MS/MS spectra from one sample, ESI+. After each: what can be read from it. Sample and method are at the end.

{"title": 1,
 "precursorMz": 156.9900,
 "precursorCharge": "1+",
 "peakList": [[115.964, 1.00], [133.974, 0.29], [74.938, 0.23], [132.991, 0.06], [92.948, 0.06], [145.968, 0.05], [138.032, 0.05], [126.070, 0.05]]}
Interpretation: Reads as inorganic or metal-containing ion. tR 589 s.

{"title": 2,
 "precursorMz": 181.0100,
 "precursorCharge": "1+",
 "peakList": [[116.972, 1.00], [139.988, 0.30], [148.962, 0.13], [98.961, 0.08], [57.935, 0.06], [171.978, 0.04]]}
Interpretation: Reads as inorganic or metal-containing ion. tR 602 s.

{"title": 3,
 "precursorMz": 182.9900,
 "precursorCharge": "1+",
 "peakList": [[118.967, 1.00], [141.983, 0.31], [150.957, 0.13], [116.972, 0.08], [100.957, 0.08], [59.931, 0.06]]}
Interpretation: Reads as inorganic or metal-containing ion. tR 544 s.

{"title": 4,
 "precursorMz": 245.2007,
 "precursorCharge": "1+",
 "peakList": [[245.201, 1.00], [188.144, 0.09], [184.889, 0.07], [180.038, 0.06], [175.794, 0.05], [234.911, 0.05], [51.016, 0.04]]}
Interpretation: Ion C16H25N2+, likely [M+H]+ of C16H24N2; structure open. tR 545 s.

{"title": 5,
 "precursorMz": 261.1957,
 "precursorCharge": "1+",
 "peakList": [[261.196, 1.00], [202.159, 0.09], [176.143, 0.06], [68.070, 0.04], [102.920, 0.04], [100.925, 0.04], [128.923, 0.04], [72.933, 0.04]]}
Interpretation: Ion formula probably C16H25N2O+. tR 542 s.

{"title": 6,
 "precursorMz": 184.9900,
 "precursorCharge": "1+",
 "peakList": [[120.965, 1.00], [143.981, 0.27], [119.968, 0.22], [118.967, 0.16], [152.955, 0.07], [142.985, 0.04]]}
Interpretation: Reads as inorganic or metal-containing ion. tR 558 s.

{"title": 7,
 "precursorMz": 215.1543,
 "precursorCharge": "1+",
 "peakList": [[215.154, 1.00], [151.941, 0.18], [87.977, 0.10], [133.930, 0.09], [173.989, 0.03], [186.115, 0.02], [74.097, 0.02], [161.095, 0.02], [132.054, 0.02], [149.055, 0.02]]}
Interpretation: Reads as inorganic or metal-containing ion. tR 560 s.

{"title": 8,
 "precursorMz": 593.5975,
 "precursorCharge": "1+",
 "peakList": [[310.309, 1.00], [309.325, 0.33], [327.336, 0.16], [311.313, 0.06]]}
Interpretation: [M+H]+ of C38H76N2O2; probably CCCCCCCCCCCCCCCCCC(=O)NCCNC(=O)CCCCCCCCCCCCCCCCC or a near isomer. Likely class: Fatty Acyls. tR 589 s.
Structure candidates for C38H76N2O2 [M+H]+, most likely first: 75% CCCCCCCCCCCCCCCCCC(=O)NCCNC(=O)CCCCCCCCCCCCCCCCC; 25% other
Peak assignments: 327.336: C20H43N2O+; 310.309: C20H40NO+

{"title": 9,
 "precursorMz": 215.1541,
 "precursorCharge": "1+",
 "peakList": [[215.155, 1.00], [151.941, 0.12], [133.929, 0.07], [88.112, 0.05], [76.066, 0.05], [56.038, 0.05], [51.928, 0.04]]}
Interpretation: Reads as inorganic or metal-containing ion. This scan alone may not settle the call. tR 592 s.

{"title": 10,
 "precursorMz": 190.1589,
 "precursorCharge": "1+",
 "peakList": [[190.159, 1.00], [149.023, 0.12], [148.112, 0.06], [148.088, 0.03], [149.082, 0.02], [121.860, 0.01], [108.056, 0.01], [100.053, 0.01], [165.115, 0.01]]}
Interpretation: Ion formula C13H20N+; adduct and structure open. This scan alone may not settle the call. tR 570 s.

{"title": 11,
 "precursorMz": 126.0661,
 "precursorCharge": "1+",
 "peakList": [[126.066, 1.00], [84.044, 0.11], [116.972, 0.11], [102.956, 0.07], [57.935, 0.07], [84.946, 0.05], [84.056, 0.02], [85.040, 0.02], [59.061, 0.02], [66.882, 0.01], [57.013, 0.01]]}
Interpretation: Ion C5H8N3O+, likely [M+H]+ of C5H7N3O; structure open. tR 570 s.

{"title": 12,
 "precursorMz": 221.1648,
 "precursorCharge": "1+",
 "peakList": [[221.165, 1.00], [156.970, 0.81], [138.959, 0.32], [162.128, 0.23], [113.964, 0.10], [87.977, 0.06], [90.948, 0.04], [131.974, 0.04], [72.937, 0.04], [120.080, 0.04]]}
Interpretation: Reads as inorganic or metal-containing ion. tR 545 s.

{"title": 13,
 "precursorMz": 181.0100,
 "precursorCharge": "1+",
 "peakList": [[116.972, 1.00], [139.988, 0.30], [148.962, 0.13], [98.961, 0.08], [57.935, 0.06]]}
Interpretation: Reads as inorganic or metal-containing ion. tR 581 s.

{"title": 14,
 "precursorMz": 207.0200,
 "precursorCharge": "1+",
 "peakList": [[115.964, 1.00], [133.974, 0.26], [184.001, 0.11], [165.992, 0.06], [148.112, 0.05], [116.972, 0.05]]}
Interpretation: Reads as inorganic or metal-containing ion. This scan alone may not settle the call. tR 580 s.

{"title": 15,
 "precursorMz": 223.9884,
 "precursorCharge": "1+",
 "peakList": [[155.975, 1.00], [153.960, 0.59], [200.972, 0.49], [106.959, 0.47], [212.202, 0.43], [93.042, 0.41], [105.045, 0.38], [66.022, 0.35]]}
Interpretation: Reads as inorganic or metal-containing ion. This scan alone may not settle the call. tR 548 s.

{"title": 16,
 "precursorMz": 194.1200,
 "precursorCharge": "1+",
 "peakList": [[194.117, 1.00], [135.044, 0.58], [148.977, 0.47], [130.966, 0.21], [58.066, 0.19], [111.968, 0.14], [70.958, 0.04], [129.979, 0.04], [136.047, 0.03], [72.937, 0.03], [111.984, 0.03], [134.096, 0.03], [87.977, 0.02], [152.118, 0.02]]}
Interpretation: Ion C11H16NO2+, likely [M+H]+ of C11H15NO2; structure open. tR 543 s.

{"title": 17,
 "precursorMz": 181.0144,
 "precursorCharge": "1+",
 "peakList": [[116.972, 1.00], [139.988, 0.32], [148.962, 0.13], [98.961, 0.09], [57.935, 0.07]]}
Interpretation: Reads as inorganic or metal-containing ion. tR 560 s.

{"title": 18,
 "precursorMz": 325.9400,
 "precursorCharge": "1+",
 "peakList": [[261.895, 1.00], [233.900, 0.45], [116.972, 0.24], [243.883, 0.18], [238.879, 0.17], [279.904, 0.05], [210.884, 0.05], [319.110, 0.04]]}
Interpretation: Reads as inorganic or metal-containing ion. tR 577 s.

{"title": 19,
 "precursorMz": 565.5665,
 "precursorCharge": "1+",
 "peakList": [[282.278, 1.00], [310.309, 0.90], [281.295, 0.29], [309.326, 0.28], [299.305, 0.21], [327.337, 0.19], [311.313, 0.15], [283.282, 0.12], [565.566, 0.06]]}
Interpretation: [M+H]+ of C36H72N2O2; probably N-[2-(hexadecanoylamino)ethyl]octadecanamide, CCCCCCCCCCCCCCCCCC(=O)NCCNC(=O)CCCCCCCCCCCCCCC or a near isomer. Likely class: Fatty Acyls. tR 596 s.
Structure candidates for C36H72N2O2 [M+H]+, most likely first: 73% N-[2-(hexadecanoylamino)ethyl]octadecanamide, CCCCCCCCCCCCCCCCCC(=O)NCCNC(=O)CCCCCCCCCCCCCCC; 27% other
Peak assignments: 565.566: precursor; 327.337: C20H43N2O+; 310.309: C20H40NO+; 309.326: C20H41N2+; 299.305: C18H39N2O+; 282.278: C18H36NO+; 281.295: C18H37N2+

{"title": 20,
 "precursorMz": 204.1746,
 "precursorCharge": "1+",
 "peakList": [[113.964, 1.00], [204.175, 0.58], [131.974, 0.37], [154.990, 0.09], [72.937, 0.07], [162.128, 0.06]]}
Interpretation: Ion formula probably C14H22N+. The call may need more than this one scan. Some main peaks are unassigned, so the spectrum may be mixed. tR 544 s.

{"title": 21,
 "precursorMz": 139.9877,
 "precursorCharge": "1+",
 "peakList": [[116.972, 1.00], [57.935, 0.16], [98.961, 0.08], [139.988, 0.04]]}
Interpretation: Reads as inorganic or metal-containing ion. tR 597 s.

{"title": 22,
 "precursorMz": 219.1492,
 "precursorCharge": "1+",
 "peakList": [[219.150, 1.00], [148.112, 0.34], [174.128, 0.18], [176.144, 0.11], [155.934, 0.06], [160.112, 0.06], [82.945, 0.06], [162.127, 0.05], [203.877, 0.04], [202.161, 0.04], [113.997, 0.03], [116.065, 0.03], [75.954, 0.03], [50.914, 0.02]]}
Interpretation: Ion C13H19N2O+, likely [M+H]+ of C13H18N2O; structure open. tR 552 s.
Peak assignments: 219.150: precursor; 176.144: C12H18N+; 174.128: C12H16N+; 162.127: C11H16N+; 160.112: C11H14N+; 148.112: C10H14N+

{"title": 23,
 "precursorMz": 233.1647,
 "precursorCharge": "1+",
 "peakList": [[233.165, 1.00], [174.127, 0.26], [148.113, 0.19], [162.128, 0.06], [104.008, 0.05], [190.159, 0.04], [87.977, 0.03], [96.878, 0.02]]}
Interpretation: Ion C14H21N2O+, likely [M+H]+ of C14H20N2O; structure open. tR 550 s.
Peak assignments: 233.165: precursor; 190.159: C13H20N+; 174.127: C12H16N+; 162.128: C11H16N+; 148.113: C10H14N+

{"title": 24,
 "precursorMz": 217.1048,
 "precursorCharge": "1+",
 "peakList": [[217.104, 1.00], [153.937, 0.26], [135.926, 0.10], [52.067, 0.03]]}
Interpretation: Reads as inorganic or metal-containing ion. This scan alone may not settle the call. tR 568 s.

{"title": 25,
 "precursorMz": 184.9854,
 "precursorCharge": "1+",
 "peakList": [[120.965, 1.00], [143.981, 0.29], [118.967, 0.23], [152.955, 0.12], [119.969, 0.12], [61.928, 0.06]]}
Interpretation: Reads as inorganic or metal-containing ion. tR 589 s.

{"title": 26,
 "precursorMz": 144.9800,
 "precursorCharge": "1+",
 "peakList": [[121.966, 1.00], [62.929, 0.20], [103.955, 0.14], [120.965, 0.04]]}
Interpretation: Reads as inorganic or metal-containing ion. This scan alone may not settle the call. tR 579 s.

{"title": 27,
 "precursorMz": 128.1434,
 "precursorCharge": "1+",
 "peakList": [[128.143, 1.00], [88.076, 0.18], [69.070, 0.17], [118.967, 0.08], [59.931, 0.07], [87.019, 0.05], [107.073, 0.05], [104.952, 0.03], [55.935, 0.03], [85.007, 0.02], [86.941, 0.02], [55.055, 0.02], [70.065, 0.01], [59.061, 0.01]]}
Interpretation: Ion formula C8H18N+; adduct and structure open. tR 543 s.

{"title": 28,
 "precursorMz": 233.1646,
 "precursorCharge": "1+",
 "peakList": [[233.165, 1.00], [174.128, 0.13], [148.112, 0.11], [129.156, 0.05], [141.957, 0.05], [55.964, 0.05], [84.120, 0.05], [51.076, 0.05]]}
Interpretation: Ion C14H21N2O+, likely [M+H]+ of C14H20N2O; structure open. tR 582 s.

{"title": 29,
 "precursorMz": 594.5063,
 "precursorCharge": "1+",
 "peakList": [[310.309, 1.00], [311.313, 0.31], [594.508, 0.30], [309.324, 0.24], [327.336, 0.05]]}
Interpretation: Ion formula C34H69NNaO5+; adduct and structure open. This ion alone may not settle the call. tR 586 s.

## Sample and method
Organism: Rattus
Mass spectrometer: Q Exactive
Preparation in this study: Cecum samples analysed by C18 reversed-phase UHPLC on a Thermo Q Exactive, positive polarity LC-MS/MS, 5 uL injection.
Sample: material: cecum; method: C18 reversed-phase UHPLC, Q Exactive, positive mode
Study: SEED - Rat Cecum
Tags: SEED, CMI, rat, cecum
Repository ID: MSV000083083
